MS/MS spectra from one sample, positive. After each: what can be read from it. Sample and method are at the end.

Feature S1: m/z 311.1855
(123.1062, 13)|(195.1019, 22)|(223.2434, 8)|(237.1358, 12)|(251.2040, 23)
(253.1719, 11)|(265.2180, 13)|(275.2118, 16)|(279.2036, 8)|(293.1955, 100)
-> Best ion formula, uncertain: C17H27O5+. A better scan would help confirm this. Much of the strong signal is not assigned to this ion. Retention time: 6.6 min.

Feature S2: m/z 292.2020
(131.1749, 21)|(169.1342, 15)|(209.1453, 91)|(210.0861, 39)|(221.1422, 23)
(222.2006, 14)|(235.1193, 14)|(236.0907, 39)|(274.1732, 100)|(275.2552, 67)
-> By mass alone: 169.1342 C9H17N2O+. Retention time: 6.7 min.

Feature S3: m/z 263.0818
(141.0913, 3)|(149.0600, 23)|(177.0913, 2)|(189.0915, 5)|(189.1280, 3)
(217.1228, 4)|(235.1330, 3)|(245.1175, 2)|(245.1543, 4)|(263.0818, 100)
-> Unassigned. Retention time: 6.8 min.

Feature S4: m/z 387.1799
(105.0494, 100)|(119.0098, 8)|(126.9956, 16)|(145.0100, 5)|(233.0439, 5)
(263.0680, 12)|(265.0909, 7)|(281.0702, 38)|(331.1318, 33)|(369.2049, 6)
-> Best ion formula, uncertain: C22H27O6+. A better scan would help confirm this. Much of the strong signal is not assigned to this ion. Retention time: 6.9 min.

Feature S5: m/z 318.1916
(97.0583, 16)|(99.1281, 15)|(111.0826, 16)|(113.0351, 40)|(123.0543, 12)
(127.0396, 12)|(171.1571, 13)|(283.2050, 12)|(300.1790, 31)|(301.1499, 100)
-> By mass alone: 127.0396 C6H7O3+, 113.0351 C4H5N2O2+. Retention time: 7.0 min.

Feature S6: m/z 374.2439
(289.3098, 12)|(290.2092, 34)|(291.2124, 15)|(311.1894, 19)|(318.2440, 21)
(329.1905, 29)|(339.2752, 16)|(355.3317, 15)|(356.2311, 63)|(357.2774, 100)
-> The ion is C21H32N3O3+. This ion alone may not settle the call. Retention time: 7.1 min.

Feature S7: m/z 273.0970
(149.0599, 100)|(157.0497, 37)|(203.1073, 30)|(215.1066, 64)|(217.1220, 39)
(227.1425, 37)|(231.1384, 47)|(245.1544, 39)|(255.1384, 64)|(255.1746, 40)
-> By mass alone: 157.0497 C7H9O4+. Retention time: 7.3 min.

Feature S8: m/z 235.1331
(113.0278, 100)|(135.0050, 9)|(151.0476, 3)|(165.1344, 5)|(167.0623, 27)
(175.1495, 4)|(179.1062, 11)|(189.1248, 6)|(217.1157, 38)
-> The ion is C14H19O3+. A better scan would help confirm this. Much of the strong signal is not assigned to this ion. Retention time: 7.4 min.

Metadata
Source: Homo sapiens
Acquired on: LTQ Orbitrap Velos
Preparation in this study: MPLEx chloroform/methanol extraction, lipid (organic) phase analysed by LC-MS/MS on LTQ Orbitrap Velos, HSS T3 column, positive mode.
Time: 0 h
Material: primary human microvascular endothelial cells
Treatment: mock infection
Method: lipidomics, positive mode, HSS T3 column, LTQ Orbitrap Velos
Extract: MPLEx chloroform phase (lipids)
Project: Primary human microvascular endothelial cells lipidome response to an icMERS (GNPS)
Tags: omics, lipidomics, MERS-CoV
Accession: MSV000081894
